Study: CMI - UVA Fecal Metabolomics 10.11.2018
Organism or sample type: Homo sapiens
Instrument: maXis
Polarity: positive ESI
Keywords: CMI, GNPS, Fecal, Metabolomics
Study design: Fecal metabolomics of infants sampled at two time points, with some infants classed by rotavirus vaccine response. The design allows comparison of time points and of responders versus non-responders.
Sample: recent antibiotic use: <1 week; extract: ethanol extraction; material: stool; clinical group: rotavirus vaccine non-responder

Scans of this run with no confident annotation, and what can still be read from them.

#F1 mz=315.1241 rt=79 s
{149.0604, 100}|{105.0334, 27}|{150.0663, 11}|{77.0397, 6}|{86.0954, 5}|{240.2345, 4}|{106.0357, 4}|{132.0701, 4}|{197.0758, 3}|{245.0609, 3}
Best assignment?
[M+H]+ of C18H18O5; a weak lead is Diethylene glycol dibenzoate, O=C(OCCOCCOC(=O)c1ccccc1)c1ccccc1 or something close to it. A better scan would help confirm this.
Assigned peaks: 105.0334 C7H5O+; 149.0604 C9H9O2+
Chance of each structure for C18H18O5 [M+H]+: 0.40 Diethylene glycol dibenzoate, O=C(OCCOCCOC(=O)c1ccccc1)c1ccccc1; 0.60 other

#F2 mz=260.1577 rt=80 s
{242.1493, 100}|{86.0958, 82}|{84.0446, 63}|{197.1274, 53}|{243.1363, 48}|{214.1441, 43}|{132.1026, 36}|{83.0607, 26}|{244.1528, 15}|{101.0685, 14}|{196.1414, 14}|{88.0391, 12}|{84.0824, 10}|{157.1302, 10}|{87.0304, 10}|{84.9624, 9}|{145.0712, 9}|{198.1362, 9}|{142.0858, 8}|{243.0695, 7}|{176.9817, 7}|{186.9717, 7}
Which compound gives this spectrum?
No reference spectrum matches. No formula scored well. Precursor loses CH2O2 + H2O to 196.1414. Low-mass fragments fit 132.1026 C6H14NO2+.

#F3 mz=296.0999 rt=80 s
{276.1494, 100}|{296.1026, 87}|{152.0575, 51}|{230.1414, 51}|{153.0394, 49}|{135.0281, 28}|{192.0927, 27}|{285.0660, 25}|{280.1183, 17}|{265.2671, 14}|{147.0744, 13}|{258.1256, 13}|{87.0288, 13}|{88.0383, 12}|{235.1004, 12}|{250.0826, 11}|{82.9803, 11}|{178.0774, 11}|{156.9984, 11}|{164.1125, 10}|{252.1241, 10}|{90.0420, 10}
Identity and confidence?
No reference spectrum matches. No formula scored well.

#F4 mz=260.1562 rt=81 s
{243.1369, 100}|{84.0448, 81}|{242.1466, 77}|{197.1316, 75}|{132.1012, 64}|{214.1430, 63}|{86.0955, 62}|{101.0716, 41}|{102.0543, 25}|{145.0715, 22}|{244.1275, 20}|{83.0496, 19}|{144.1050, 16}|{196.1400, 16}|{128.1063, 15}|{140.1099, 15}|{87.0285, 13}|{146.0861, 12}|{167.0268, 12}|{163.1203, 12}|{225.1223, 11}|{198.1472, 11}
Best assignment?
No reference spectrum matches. No formula scored well. Precursor loses CH2O2 + H2O to 196.1400. Low-mass fragments fit 101.0716 C4H9N2O+.

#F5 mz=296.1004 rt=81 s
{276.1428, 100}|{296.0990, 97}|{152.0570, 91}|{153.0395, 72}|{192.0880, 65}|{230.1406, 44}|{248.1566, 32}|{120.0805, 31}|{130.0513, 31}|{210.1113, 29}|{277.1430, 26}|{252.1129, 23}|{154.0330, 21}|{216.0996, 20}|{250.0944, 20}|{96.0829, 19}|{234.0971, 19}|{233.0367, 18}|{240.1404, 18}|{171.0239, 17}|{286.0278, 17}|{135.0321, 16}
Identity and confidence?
Tentative composition C11H14N5O5+. A better scan would help confirm this.

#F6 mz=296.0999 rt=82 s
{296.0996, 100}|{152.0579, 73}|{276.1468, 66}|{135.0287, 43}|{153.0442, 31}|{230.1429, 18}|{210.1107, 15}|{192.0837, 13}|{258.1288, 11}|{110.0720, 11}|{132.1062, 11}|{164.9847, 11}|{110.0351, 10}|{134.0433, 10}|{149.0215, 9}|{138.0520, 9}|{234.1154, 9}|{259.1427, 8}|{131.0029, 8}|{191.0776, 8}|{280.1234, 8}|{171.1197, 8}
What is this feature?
Likely formula C11H13N5O5 ([M+H]+, ion C11H14N5O5+).
Assigned peaks: 110.0351 C4H4N3O+; 110.0720 C5H8N3+; 135.0287 C4H7O5+; 152.0579 C7H8N2O2+•; 191.0776 C5H11N4O4+; 210.1107 C9H14N4O2+•; 296.0996 C11H14N5O5+ precursor
Chance of each structure for C11H13N5O5 [M+H]+: 0.35 Nc1nc2c(ncn2C2OC3(CO)COC2C3O)c(=O)[nH]1; 0.06 Nc1nc2c(ncn2C2OC(CC=O)C(O)C2O)c(=O)[nH]1; 0.05 C=C(O)C1OC(n2cnc3c(=O)[nH]c(N)nc32)C(O)C1O; 0.54 other

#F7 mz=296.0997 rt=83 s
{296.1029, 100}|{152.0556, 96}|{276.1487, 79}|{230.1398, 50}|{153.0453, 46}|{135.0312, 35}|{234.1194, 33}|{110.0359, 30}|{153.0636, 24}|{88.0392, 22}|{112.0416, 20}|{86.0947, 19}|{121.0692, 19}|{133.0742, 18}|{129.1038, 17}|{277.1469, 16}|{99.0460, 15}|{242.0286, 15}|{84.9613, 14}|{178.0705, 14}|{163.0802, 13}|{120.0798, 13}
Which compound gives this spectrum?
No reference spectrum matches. No formula scored well. Low-mass fragments fit 88.0392 C3H6NO2+.

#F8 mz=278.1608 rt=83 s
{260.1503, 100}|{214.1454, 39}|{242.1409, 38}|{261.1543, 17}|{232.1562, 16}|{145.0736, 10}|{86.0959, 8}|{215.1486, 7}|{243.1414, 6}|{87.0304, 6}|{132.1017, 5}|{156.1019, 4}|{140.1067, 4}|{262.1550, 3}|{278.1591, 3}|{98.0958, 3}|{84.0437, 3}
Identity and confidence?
Tentative composition C12H24NO6+. A better scan would help confirm this.

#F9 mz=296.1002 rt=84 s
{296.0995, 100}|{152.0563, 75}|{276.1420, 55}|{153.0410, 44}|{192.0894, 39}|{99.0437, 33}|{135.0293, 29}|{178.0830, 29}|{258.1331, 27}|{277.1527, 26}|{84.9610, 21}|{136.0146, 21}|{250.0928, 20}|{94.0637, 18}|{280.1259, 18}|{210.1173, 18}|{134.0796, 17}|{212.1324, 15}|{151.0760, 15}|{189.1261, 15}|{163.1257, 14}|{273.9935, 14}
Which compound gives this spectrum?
Tentative composition C11H14N5O5+.

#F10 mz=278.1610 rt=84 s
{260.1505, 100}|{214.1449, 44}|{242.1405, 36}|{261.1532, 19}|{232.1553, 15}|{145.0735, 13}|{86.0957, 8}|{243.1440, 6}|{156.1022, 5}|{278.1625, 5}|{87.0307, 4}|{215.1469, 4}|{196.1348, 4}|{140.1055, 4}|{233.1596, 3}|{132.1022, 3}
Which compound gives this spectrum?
Tentative composition C12H24NO6+. A better scan would help confirm this.
Assigned peaks: 86.0957 C5H12N+; 156.1022 C8H14NO2+; 214.1449 C11H20NO3+; 232.1553 C11H22NO4+; 260.1505 C12H22NO5+; 278.1625 C12H24NO6+ precursor

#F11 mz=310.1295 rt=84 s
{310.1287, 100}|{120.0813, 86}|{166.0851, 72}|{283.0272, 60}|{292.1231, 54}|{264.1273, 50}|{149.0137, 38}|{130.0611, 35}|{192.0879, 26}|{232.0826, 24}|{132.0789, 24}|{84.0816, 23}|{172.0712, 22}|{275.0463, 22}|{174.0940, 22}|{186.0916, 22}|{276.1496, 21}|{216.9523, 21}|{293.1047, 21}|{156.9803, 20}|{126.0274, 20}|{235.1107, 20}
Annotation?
Tentative composition C15H20NO6+.

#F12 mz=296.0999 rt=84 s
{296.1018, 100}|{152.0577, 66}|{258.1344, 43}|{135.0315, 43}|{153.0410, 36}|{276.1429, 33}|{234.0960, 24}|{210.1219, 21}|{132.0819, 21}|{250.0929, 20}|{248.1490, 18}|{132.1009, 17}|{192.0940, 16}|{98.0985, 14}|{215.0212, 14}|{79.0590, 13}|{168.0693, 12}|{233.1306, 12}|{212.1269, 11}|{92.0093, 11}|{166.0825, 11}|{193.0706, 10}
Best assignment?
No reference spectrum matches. No formula scored well. Precursor loses CH2O2 to 250.0929.

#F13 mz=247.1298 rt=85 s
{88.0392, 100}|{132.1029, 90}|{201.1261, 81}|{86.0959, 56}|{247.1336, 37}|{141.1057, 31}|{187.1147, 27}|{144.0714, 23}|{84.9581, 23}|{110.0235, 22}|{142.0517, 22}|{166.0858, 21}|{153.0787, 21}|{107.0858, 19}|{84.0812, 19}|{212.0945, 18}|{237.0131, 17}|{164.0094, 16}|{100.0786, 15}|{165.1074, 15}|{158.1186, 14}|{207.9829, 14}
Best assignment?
The ion is C10H19N2O5+.

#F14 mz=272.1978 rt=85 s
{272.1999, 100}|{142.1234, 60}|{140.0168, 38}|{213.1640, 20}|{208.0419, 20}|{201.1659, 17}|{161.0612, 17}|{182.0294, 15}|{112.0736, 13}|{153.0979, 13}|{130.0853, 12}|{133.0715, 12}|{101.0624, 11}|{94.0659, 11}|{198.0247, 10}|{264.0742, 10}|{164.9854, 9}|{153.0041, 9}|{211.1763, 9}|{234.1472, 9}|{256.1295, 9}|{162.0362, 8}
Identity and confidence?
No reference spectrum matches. No formula scored well. Low-mass fragments fit 142.1234 C8H16NO+, 94.0659 C6H8N+.

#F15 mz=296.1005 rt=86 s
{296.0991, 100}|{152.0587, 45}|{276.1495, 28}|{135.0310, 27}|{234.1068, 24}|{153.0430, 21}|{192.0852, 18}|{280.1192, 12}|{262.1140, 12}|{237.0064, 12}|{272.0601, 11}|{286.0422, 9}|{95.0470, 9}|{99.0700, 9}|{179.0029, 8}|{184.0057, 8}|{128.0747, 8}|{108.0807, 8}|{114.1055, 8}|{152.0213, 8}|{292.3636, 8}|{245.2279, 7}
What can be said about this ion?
Tentative composition C11H14N5O5+. A better scan would help confirm this.

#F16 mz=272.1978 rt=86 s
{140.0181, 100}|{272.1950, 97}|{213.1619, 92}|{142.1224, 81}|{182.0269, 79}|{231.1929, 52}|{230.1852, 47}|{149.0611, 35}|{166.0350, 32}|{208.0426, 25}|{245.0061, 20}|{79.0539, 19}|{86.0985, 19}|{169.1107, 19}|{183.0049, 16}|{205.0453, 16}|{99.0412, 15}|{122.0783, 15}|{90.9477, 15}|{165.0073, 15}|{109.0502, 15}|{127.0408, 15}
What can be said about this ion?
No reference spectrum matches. No formula scored well. Low-mass fragments fit 79.0539 C6H7+.

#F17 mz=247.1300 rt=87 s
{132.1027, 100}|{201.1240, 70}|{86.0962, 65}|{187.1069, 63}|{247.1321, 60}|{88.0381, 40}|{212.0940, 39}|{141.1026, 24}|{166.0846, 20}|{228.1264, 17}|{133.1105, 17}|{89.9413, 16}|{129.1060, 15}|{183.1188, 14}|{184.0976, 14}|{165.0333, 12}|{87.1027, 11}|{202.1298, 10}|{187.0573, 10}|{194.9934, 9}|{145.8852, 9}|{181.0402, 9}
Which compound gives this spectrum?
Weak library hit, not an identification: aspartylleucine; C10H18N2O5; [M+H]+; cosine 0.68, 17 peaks. Ranked ion formulas (unconfirmed): C10H19N2O5+ (score 0.33, explains 40%). Precursor loses CH2O2 to 201.1240. Low-mass fragments fit 141.1026 C7H13N2O+, 132.1027 C6H14NO2+, 86.0962 C5H12N+. Possible markers: 86.0962 (leucine or isoleucine immonium).

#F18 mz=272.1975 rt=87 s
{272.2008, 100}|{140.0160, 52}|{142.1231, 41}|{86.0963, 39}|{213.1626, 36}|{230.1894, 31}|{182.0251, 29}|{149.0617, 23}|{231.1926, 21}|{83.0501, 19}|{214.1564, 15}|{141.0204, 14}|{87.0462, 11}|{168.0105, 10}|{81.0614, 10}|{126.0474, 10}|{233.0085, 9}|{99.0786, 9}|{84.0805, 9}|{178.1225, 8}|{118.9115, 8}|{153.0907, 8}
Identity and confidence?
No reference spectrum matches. No formula scored well. Low-mass fragments fit 142.1231 C8H16NO+, 86.0963 C5H12N+, 84.0805 C5H10N+. Possible markers: 86.0963 (leucine or isoleucine immonium), 84.0805 (lysine or pipecolate immonium).

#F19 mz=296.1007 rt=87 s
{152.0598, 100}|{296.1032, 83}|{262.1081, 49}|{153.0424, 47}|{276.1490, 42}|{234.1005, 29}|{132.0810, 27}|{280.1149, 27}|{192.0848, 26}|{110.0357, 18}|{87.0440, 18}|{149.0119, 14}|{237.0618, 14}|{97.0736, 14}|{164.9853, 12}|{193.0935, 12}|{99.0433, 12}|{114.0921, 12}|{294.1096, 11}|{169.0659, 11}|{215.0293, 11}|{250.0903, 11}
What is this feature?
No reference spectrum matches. No formula scored well. Low-mass fragments fit 132.0810 C9H10N+, 114.0921 C6H12NO+, 87.0440 C4H7O2+.

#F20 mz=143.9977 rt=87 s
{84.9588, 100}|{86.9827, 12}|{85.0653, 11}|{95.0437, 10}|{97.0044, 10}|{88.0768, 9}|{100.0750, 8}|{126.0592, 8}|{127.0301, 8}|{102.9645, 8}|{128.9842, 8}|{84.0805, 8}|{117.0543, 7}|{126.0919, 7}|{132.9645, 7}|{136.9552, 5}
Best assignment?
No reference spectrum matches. No formula scored well.

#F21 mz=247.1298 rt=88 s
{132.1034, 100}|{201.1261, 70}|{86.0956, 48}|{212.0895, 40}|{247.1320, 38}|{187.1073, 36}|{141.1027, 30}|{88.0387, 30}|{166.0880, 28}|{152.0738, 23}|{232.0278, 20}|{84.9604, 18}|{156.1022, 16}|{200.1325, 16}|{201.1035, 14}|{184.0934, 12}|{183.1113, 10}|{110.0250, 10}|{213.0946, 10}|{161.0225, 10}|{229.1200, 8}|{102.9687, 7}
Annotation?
The ion is C10H19N2O5+. A better scan would help confirm this.

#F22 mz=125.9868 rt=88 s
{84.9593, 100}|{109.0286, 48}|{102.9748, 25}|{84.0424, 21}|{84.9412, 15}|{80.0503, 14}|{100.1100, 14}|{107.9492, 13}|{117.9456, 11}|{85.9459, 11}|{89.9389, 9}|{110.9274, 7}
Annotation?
Likely inorganic or metal-containing ion.
